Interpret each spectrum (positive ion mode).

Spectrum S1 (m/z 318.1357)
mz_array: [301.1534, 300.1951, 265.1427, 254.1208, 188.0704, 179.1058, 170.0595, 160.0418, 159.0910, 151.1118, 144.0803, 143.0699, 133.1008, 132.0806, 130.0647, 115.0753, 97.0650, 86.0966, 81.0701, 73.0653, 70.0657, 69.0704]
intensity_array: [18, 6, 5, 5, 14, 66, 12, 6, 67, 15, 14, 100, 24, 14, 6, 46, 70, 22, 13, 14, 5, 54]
annotation: [null, null, null, "C13H20NO2S+ (CH2O2 + H2O lost)", "C11H10NO2+ (C3H14O3S lost)", "C11H15O2+ (C3H9NO3S lost)", "C11H8NO+ (C3H16O4S lost)", "C6H10NO2S+ (C8H14O3 lost)", null, "C10H15O+ (C4H9NO4S lost)", "C10H10N+ (C4H14O5S lost)", "C7H11O3+ (C7H13NO2S lost)", "C10H13+ (C4H11NO5S lost)", "C9H10N+ (C5H14O5S lost)", "C9H8N+ (C5H16O5S lost)", "C6H11O2+", "C6H9O+", "C5H12N+", "C6H9+", "C4H9O+", "C4H8N+", "C5H9+"]
Result: Best ion formula, uncertain: C14H24NO5S+. Elutes at 7.5 min.

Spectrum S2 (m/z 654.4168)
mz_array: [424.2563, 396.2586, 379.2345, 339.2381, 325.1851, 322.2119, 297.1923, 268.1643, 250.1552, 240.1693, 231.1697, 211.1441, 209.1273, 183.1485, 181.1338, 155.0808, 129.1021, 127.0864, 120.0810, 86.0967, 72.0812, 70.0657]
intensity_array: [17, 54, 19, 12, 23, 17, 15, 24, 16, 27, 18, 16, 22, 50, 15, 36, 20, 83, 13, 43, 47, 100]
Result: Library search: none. No confident formula. Small ions: 129.1021 C6H13N2O+, 127.0864 C6H11N2O+, 120.0810 C8H10N+, 86.0967 C5H12N+, 72.0812 C4H10N+, 70.0657 C4H8N+. Elutes at 7.5 min.

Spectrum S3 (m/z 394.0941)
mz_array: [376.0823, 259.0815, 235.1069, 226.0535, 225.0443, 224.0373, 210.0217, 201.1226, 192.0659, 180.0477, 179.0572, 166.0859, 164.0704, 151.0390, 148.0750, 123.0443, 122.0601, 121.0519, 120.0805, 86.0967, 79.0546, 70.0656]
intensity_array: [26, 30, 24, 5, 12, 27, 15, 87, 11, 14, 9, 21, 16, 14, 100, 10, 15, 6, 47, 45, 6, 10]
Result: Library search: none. No confident formula. Small ions: 123.0443 C7H7O2+, 122.0601 C7H8NO+, 120.0805 C8H10N+, 86.0967 C5H12N+, 79.0546 C6H7+, 70.0656 C4H8N+. Elutes at 7.6 min.

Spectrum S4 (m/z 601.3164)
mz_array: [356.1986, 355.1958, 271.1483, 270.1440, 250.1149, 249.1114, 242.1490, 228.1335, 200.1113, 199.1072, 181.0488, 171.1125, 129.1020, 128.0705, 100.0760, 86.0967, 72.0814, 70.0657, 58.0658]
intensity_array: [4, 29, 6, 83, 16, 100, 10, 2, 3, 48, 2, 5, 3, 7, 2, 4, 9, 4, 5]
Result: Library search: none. No confident formula. Small ions: 128.0705 C6H10NO2+, 72.0814 C4H10N+. Elutes at 7.6 min.

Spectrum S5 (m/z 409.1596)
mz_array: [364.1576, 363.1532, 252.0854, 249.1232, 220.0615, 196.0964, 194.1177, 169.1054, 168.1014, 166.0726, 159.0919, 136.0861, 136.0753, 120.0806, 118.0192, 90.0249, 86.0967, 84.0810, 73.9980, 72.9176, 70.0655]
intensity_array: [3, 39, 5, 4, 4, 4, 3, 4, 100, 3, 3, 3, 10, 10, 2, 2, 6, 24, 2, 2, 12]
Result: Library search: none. No confident formula. Small ions: 136.0753 C8H10NO+, 120.0806 C8H10N+, 86.0967 C5H12N+, 84.0810 C5H10N+, 70.0655 C4H8N+. Elutes at 7.6 min.

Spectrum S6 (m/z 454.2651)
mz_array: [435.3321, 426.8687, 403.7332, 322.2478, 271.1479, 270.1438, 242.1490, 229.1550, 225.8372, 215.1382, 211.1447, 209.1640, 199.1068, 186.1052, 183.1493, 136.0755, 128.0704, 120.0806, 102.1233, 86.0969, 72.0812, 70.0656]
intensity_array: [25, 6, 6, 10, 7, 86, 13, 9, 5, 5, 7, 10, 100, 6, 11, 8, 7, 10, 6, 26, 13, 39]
annotation: [null, null, null, "C18H32N3O2+ (C3H4N2O4 lost)", null, "C12H20N3O4+ (C9H16N2O2 lost)", "C11H20N3O3+", "C11H21N2O3+", null, "C10H19N2O3+", "C11H19N2O2+", "C12H21N2O+", "C9H15N2O3+", null, "C10H19N2O+", "C8H10NO+", "C6H10NO2+", "C8H10N+", null, "C5H12N+", "C4H10N+", "C4H8N+"]
Result: Best ion formula, uncertain: C21H36N5O6+. Elutes at 7.6 min.

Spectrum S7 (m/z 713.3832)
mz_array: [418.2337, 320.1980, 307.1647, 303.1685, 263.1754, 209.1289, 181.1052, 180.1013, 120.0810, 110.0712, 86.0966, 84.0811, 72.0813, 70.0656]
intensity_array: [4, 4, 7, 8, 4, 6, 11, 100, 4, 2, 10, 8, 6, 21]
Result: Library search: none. No confident formula. Small ions: 86.0966 C5H12N+, 84.0811 C5H10N+, 72.0813 C4H10N+, 70.0656 C4H8N+. Elutes at 7.6 min.

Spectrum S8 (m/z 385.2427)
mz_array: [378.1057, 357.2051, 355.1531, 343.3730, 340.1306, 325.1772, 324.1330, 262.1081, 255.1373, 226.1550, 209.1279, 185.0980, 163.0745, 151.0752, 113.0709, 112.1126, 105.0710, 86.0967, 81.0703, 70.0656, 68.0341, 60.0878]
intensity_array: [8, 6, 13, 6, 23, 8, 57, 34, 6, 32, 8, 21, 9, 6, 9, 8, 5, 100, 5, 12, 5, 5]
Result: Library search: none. No confident formula. Small ions: 113.0709 C5H9N2O+, 112.1126 C7H14N+, 86.0967 C5H12N+, 81.0703 C6H9+, 70.0656 C4H8N+. Elutes at 7.6 min.

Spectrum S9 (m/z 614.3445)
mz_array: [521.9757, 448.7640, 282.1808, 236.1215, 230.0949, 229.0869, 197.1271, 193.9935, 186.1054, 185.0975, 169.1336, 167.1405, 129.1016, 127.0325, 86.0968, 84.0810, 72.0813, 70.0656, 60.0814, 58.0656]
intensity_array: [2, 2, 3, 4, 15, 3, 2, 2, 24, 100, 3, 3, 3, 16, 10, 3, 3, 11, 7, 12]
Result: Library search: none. No confident formula. Small ions: 86.0968 C5H12N+, 70.0656 C4H8N+, 60.0814 C3H10N+, 58.0656 C3H8N+. Elutes at 7.8 min.

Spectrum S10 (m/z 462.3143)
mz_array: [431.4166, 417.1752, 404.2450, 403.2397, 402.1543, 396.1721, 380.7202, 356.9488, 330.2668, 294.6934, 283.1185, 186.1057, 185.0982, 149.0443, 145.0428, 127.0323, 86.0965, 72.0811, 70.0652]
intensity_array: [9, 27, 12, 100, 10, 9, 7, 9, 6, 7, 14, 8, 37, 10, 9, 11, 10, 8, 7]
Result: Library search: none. No confident formula. Small ions: 149.0443 C5H9O5+, 86.0965 C5H12N+, 72.0811 C4H10N+, 70.0652 C4H8N+. Elutes at 7.8 min.

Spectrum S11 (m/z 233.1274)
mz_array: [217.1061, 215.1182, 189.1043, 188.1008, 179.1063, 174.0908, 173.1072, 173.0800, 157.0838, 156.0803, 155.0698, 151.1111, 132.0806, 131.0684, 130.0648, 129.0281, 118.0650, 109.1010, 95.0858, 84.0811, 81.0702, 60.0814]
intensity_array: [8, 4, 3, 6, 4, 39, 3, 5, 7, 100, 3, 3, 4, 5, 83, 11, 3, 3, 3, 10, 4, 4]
annotation: [null, "C13H15N2O+ (H2O lost)", null, null, null, "C11H12NO+ (C2H5NO lost)", null, null, null, "C11H10N+ (C2H7NO2 lost)", null, null, null, null, "C9H8N+ (C4H9NO2 lost)", null, null, null, null, "C5H10N+ (C8H7NO2 lost)", null, "C3H10N+ (C10H7NO2 lost)"]
Result: Tentatively N-acetyl-l-tryptophanol, CC(=O)NC(CO)Cc1c[nH]c2ccccc12 (C13H16N2O2, [M+H]+). Class: Indoles and derivatives. Elutes at 7.8 min.
Ranked candidates for C13H16N2O2 [M+H]+: N-acetyl-l-tryptophanol, CC(=O)NC(CO)Cc1c[nH]c2ccccc12 0.60; not listed 0.40

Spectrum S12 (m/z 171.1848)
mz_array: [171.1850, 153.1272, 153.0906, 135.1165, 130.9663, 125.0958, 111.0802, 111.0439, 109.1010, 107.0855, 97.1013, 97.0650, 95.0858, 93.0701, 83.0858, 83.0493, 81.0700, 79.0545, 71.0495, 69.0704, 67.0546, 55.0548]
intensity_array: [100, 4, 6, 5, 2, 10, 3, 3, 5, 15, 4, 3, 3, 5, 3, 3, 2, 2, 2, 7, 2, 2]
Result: Best ion formula, uncertain: C10H23N2+. Elutes at 7.8 min.

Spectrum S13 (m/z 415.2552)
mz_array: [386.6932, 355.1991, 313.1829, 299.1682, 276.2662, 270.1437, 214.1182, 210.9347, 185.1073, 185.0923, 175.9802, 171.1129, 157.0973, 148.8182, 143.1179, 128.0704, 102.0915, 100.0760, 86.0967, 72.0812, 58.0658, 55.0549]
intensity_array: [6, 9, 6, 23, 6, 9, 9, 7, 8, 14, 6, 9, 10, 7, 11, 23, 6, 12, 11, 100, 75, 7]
annotation: [null, "C17H23N8O+ (C3H8O lost)", null, null, null, null, null, null, "C12H13N2+", null, null, "C8H15N2O2+", "C7H13N2O2+", null, "C7H15N2O+", "C6H10NO2+", "C5H12NO+", "C5H10NO+", "C5H12N+", "C4H10N+", "C3H8N+", "C4H7+"]
Result: Best ion formula, uncertain: C20H31N8O2+. Elutes at 7.8 min.
Ranked candidates for C20H30N8O2 [M+H]+: CCCCCNc1nc(N)c2[nH]c(=O)n(Cc3ccc(OCCN(C)C)nc3)c2n1 (in silico) 0.11; CCCCN(C)c1nc(N)c2[nH]c(=O)n(Cc3ccc(OCCN(C)C)nc3)c2n1 (in silico) 0.04; not listed 0.85

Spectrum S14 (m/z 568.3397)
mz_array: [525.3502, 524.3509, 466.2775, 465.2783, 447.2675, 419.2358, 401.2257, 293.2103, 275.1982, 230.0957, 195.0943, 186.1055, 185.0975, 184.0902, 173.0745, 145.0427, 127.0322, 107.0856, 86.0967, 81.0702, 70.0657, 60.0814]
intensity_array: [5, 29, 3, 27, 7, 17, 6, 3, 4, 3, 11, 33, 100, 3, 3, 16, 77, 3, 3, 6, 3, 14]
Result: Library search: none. Ranked ion formulas (unconfirmed): C29H50N3O6S+ (91% of fragment height). Neutral losses: CO2 to 524.3509. Small ions: 81.0702 C6H9+, 60.0814 C3H10N+. Elutes at 7.8 min.

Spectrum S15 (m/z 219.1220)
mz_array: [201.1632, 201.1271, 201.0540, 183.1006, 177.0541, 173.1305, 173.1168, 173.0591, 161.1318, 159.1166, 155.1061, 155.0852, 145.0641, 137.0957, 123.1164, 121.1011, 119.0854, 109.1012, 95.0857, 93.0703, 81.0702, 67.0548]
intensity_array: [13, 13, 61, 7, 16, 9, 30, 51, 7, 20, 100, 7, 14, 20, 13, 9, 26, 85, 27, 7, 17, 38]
annotation: [null, null, null, "C10H15O3+ (2 H2O lost)", null, null, "C9H17O3+ (CH2O2 lost)", null, null, null, "C9H15O2+ (CH2O2 + H2O lost)", null, null, "C9H13O+ (CH6O4 lost)", "C9H15+ (CH4O5 lost)", "C9H13+ (CH6O5 lost)", "C9H11+ (CH8O5 lost)", "C8H13+ (C2H6O5 lost)", "C7H11+ (C3H8O5 lost)", "C7H9+ (C3H10O5 lost)", "C6H9+ (C4H10O5 lost)", "C5H7+ (C5H12O5 lost)"]
Result: [M+H]+ of C10H18O5; a weak lead is 2-Hydroxydecanedioic acid, O=C(O)CCCCCCCC(O)C(=O)O or something close to it. Elutes at 7.9 min.
Ranked candidates for C10H18O5 [M+H]+: 2-Hydroxydecanedioic acid, O=C(O)CCCCCCCC(O)C(=O)O 0.35; not listed 0.65

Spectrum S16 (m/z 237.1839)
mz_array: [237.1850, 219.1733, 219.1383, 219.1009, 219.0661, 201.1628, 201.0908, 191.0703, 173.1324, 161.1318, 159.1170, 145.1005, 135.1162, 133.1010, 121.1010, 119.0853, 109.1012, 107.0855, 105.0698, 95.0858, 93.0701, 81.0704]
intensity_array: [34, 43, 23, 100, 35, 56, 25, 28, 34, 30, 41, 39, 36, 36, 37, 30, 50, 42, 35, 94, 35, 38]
annotation: ["C15H25O2+ (precursor)", "C15H23O+ (H2O lost)", null, null, null, "C15H21+ (2 H2O lost)", null, null, "C13H17+ (C2H8O2 lost)", "C12H17+ (C3H8O2 lost)", "C12H15+ (C3H10O2 lost)", null, "C10H15+ (C5H10O2 lost)", "C10H13+ (C5H12O2 lost)", "C9H13+ (C6H12O2 lost)", "C9H11+ (C6H14O2 lost)", "C8H13+ (C7H12O2 lost)", "C8H11+ (C7H14O2 lost)", "C8H9+ (C7H16O2 lost)", "C7H11+ (C8H14O2 lost)", "C7H9+ (C8H16O2 lost)", "C6H9+ (C9H16O2 lost)"]
Result: C15H25O2+; most likely C15H24O2 as [M+H]+. No structure assigned. Elutes at 8.0 min.
Ranked candidates for C15H24O2 [M+H]+: Capsidiol, C=C(C)C1CC=C2C(O)CC(O)C(C)C2(C)C1 0.14; not listed 0.86

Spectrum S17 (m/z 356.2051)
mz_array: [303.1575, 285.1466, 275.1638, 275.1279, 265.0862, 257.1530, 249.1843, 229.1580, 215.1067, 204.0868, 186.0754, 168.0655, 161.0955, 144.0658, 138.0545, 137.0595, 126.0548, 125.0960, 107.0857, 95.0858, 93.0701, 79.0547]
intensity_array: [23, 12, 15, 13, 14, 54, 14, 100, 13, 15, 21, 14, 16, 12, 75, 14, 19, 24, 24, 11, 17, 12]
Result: Probably not a sample metabolite as such: calcium adduct ion, CaC12H34N3O6+. Elutes at 8.1 min.

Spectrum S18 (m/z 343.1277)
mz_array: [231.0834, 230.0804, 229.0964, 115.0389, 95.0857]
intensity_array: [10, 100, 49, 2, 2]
annotation: [null, "C13H12NO3+ (C5H7NO2 lost)", "C13H13N2O2+ (C5H6O3 lost)", null, null]
Result: C18H19N2O5+; most likely C18H18N2O5 as [M+H]+. No structure assigned. Elutes at 8.1 min.
Ranked candidates for C18H18N2O5 [M+H]+: Pestalamide B, CC(CC(=O)NC(=O)c1c[nH]c(Cc2ccccc2)cc1=O)C(=O)O 0.12; not listed 0.88

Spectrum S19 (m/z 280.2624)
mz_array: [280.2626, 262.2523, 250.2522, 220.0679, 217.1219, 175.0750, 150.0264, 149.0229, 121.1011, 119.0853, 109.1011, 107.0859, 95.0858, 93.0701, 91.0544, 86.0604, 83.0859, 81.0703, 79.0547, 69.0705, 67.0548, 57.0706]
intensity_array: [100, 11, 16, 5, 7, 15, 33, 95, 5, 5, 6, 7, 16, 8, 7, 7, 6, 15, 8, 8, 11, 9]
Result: Best ion formula, uncertain: C18H34NO+. Elutes at 8.2 min.

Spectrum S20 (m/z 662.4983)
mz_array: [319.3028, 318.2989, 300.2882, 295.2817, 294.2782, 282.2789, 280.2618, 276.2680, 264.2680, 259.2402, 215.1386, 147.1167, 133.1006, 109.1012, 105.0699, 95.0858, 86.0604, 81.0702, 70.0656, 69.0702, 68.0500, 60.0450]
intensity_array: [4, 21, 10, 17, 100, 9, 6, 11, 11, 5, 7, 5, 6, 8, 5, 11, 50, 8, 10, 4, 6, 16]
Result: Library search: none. No confident formula. Small ions: 147.1167 C11H15+, 133.1006 C10H13+, 109.1012 C8H13+, 95.0858 C7H11+, 86.0604 C4H8NO+, 81.0702 C6H9+, 70.0656 C4H8N+, 68.0500 C4H6N+. Elutes at 8.2 min.

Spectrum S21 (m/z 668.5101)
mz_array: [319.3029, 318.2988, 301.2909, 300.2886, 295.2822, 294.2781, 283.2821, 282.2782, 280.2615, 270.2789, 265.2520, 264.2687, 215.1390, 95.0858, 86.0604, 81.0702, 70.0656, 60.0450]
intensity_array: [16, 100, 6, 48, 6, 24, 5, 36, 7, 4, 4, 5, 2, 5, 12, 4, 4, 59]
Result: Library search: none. No confident formula. Small ions: 95.0858 C7H11+, 86.0604 C4H8NO+. Elutes at 8.2 min.

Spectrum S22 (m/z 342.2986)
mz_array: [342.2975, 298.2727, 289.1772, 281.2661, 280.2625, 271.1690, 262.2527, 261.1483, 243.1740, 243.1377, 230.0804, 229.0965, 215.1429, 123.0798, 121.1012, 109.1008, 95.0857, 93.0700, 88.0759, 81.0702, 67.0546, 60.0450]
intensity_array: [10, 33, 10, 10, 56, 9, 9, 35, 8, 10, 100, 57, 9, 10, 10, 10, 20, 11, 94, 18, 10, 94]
annotation: ["C20H40NO3+ (precursor)", "C18H36NO2+ (C2H4O lost)", null, null, "C18H34NO+ (C2H6O2 lost)", null, "C18H32N+ (C2H8O3 lost)", null, null, null, null, null, null, "C8H11O+", "C9H13+", "C8H13+", "C7H11+", "C7H9+", "C4H10NO+", "C6H9+", "C5H7+", "C2H6NO+"]
Result: Best ion formula, uncertain: C20H40NO3+. Elutes at 8.2 min.

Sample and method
Organisms in the study include: Bacteria, Fungi
Instrument: Q Exactive Plus
Preparation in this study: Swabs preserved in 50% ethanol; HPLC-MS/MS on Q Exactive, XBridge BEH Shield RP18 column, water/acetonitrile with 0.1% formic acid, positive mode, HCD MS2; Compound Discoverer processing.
Material: building material coupon swab
Setting: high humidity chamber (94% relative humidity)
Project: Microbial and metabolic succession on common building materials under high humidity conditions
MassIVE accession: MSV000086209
